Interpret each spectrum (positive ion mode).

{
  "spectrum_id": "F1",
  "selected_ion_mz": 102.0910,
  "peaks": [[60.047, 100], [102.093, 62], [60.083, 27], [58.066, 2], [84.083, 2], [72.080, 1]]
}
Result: Tentative composition C5H12NO+. Retention 2.0 min.

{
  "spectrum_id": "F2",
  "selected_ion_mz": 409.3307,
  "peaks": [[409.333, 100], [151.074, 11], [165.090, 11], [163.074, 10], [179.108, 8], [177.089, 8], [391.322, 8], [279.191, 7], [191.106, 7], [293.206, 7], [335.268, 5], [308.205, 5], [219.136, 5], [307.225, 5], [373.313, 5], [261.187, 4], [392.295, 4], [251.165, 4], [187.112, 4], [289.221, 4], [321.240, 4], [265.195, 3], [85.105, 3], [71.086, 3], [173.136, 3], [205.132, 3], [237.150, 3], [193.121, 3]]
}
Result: Fragments with one fitting formula: 71.086 C5H11+. No formula scored well. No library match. Retention 2.0 min.

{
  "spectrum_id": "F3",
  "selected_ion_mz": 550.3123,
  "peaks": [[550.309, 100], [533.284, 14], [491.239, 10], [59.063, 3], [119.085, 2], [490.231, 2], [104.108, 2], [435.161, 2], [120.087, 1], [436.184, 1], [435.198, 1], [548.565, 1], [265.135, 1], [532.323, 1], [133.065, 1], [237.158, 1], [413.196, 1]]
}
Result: Losses from the precursor: NH3 to 533.284, C3H9N to 491.239. Ranked ion formulas (unconfirmed): C28H44N3O8+ 0.27. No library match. Retention 2.0 min.

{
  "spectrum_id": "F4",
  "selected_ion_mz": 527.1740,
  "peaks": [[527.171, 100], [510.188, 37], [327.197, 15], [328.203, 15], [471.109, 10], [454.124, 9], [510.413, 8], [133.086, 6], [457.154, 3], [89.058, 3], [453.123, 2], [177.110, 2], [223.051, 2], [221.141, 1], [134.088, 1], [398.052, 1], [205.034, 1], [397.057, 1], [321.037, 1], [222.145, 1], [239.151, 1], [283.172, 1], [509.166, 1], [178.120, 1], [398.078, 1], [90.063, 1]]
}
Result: Tentative composition C23H38KO7P2+. Another ion of the same compound would help confirm this. Confidence 0.56. Retention 2.1 min.
Peak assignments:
- 89.058: C4H9O2+
- 133.086: C6H13O3+
- 327.197: C21H27O3+
- 328.203: C21H28O3+•
- 454.124: C23H29KO3P2+•
- 471.109: C19H30KO7P2+ (C4H8 lost)
- 527.171: C23H38KO7P2+ (precursor)

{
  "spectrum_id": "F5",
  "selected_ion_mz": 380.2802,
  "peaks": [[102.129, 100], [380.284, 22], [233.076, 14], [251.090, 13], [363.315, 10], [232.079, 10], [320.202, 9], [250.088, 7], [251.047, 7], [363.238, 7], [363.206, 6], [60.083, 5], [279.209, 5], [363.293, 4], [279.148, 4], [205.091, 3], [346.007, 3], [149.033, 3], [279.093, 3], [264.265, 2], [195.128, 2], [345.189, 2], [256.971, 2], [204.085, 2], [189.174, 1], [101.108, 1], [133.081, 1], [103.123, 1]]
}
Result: Fragments with one fitting formula: 102.129 C6H16N+. Ranked ion formulas (unconfirmed): C22H38NO4+ 0.11. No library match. Retention 2.1 min.

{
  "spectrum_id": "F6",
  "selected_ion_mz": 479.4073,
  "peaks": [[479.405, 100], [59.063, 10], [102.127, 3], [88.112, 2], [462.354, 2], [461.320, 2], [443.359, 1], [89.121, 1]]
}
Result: Tentative composition C25H55N2O6+. Another ion of the same compound would help confirm this. Retention 2.1 min.

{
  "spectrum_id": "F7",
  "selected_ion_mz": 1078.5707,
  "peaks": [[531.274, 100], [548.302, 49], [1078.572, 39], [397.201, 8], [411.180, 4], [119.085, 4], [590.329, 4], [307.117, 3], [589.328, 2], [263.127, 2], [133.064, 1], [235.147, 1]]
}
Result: Tentative composition C66H80NO12+. Another ion of the same compound would help confirm this. Much of the strong signal is not assigned to this ion. Retention 2.2 min.

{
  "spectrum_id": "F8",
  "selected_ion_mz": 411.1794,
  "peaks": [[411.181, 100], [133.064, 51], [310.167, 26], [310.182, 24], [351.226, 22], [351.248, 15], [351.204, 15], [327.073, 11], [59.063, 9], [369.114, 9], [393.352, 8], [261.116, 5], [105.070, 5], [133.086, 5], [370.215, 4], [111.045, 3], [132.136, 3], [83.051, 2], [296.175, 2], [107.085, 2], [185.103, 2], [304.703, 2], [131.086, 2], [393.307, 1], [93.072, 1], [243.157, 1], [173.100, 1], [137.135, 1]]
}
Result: Fragments with one fitting formula: 133.086 C6H13O3+, 111.045 C6H7O2+, 105.070 C8H9+. No formula scored well. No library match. Retention 2.2 min.

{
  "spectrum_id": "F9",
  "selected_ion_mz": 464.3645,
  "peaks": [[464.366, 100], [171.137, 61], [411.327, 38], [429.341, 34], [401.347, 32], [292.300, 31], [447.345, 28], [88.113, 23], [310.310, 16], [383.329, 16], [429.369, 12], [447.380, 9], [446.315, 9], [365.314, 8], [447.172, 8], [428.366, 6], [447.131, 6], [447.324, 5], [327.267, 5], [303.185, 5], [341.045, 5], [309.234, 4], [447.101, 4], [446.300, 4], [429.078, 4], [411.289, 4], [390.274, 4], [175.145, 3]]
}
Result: Fragments with one fitting formula: 88.113 C5H14N+. No formula scored well. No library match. Retention 2.2 min.

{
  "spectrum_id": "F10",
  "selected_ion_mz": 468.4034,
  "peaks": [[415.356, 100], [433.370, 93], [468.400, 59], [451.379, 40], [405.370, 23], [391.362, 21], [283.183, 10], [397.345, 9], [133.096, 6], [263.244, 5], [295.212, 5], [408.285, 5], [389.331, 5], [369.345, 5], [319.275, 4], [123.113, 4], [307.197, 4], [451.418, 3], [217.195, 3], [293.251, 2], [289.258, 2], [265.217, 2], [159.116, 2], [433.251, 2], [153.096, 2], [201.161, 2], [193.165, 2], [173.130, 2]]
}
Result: Losses from the precursor: NH3 to 451.379. Ranked ion formulas (unconfirmed): C28H54NO4+ 0.88. If C28H54NO4+: peaks explained: 451.379 C28H51O4+, 433.370 C28H49O3+, 415.356 C28H47O2+, 405.370 C27H49O2+, 397.345 C28H45O+. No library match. Retention 2.2 min.

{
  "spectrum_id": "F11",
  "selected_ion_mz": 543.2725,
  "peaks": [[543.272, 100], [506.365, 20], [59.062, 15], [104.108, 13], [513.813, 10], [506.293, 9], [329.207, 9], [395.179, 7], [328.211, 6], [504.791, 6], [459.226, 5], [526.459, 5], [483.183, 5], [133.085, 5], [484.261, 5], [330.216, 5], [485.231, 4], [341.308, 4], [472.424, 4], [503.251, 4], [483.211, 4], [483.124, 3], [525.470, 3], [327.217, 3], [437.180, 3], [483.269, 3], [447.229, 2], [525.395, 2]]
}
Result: Fragments with one fitting formula: 104.108 C5H14NO+. No formula scored well. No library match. Retention 2.4 min.

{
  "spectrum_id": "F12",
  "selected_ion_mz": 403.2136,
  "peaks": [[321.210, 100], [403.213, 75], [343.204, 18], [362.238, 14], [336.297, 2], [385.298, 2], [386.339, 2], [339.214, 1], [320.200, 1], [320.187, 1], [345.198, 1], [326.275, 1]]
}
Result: Ranked ion formulas (unconfirmed): C24H27N4O2+ 0.12. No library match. Retention 2.4 min.

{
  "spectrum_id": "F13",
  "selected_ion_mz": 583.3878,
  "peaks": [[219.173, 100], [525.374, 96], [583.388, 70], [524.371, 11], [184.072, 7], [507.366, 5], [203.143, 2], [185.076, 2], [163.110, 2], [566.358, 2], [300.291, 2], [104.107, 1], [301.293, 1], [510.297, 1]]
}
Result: Tentative composition C33H51N4O5+. Retention 2.4 min.

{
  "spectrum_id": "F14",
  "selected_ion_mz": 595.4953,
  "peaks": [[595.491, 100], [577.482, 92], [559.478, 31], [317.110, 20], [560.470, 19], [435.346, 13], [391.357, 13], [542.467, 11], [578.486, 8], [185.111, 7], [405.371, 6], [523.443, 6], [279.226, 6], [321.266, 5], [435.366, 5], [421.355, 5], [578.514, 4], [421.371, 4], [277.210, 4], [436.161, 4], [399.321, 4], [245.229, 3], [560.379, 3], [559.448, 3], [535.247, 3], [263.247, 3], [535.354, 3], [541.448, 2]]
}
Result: Tentative composition C36H67O6+. This spectrum alone may not be enough to confirm it. Confidence 0.68. Retention 2.4 min.
Peak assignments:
- 391.357: C26H47O2+
- 405.371: C27H49O2+
- 435.346: C27H47O4+
- 435.366: C24H51O6+
- 542.467: C36H62O3+•
- 577.482: C36H65O5+ (H2O lost)
- 595.491: C36H67O6+ (precursor)

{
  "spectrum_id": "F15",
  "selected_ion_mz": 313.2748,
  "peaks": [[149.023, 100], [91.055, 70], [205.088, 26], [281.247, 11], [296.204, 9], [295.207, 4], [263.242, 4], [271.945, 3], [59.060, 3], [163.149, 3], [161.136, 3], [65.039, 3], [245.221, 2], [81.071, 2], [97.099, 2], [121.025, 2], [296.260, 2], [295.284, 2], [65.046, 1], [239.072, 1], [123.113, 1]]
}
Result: Tentative composition C19H37O3+. Possibly formed in the source. Retention 2.5 min.

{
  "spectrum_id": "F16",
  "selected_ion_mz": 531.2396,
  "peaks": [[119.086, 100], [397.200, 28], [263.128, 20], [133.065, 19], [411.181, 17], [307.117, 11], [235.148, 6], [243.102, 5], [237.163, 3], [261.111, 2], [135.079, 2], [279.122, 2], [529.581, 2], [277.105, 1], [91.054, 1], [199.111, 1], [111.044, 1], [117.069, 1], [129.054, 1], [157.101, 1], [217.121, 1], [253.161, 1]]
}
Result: Fragments with one fitting formula: 119.086 C9H11+. Ranked ion formulas (unconfirmed): C32H35O7+ 0.11. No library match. Retention 2.8 min.

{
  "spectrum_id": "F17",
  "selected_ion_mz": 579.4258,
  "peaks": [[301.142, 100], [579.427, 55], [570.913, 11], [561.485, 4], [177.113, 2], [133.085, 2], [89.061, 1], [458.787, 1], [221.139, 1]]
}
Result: Ranked ion formulas (unconfirmed): C34H59O7+ 0.58. If right, neutral C34H58O7, [M+H]+. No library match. Retention 2.8 min.

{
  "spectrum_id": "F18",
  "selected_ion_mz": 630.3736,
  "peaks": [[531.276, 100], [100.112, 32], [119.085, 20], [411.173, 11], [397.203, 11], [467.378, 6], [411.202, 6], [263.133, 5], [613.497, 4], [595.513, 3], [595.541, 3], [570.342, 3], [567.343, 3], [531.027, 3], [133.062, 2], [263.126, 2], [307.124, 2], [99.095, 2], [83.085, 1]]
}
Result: Fragments with one fitting formula: 119.085 C9H11+, 100.112 C6H14N+. No formula scored well. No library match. Retention 2.8 min.

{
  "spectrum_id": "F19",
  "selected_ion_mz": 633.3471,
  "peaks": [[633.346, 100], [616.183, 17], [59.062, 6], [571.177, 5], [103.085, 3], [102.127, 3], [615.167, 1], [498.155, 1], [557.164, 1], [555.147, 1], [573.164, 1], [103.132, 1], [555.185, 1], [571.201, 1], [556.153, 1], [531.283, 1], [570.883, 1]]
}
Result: Fragments with one fitting formula: 103.085 C4H11N2O+, 102.127 C6H16N+. No formula scored well. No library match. Retention 2.8 min.

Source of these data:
Source: Homo sapiens
This injection: method: reversed-phase LC-MS positive mode QTOF; clinical group: diabetic; neuropathy: present; material: plasma
Study: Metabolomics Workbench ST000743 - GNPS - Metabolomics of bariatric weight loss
Tags: Metabolomics Workbench, ST000743, MS analysis
